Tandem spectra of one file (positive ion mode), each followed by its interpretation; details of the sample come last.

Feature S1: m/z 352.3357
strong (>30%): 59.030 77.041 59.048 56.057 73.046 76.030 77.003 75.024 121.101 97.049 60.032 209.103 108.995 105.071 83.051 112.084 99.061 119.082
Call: By mass alone: 97.049 C3H5N4+, 59.048 C3H7O+. Retention 26.9 min.

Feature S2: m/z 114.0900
strong (>30%): 55.054 [C4H7+ loss of C2H5NO] 69.069 [C5H9+ loss of CH3NO] 55.934 96.079 [C6H10N+ loss of H2O]
medium (5-30%): 89.037 67.053 [C5H7+ loss of CH5NO] 114.089 [C6H12NO+ precursor] 57.927 86.048 87.099 72.002 55.016 [C3H3O+ loss of C3H9N] 69.031 86.949 68.048 [C4H6N+ loss of C2H6O] 79.052 73.928 69.093
Call: C6H12NO+; most likely C6H11NO as [M+H]+. No structure assigned. (p = 0.81). Retention 26.9 min.
Possible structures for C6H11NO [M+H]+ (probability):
- Caprolactam, OC1=NCCCCC1 (12%)
- other (88%)

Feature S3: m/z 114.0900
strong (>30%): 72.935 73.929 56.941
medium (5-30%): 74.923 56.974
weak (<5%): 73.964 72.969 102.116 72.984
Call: Ion formula C6H12NO+; adduct and structure open. This scan alone may not settle the call. Some main peaks are unassigned, so the spectrum may be mixed. Retention 26.9 min.

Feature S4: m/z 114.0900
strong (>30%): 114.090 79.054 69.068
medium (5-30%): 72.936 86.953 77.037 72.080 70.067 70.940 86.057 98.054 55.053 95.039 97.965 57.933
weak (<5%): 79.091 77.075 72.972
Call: C6H12NO+; most likely C6H11NO as [M+H]+. No structure assigned. Retention 26.9 min.

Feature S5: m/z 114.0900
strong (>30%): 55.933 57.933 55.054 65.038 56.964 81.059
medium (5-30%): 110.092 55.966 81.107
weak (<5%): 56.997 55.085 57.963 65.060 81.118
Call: Ion formula C6H12NO+; adduct and structure open. This scan alone may not settle the call. Some main peaks are unassigned, so the spectrum may be mixed. Retention 26.9 min.

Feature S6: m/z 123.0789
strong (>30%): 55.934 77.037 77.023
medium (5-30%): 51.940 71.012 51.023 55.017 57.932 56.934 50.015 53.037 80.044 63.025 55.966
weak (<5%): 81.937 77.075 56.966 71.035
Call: Ion formula C8H11O+; adduct and structure open. This scan alone may not settle the call. Some main peaks are unassigned, so the spectrum may be mixed. Retention 27.0 min.

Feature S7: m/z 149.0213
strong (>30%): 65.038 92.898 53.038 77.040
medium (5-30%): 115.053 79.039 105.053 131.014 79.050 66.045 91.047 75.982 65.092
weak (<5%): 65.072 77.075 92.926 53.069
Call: Ion formula probably C8H5O3+. This scan alone may not settle the call. Some main peaks are unassigned, so the spectrum may be mixed. Retention 27.0 min.

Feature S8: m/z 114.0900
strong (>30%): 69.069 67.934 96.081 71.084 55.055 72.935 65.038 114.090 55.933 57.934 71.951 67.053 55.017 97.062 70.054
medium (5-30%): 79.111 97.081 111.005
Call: Ion formula C6H12NO+; adduct and structure open. Retention 27.1 min.

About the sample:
Instrument: 6520 Quadrupole Time-of-Flight LC/MS
Run type: blank
Data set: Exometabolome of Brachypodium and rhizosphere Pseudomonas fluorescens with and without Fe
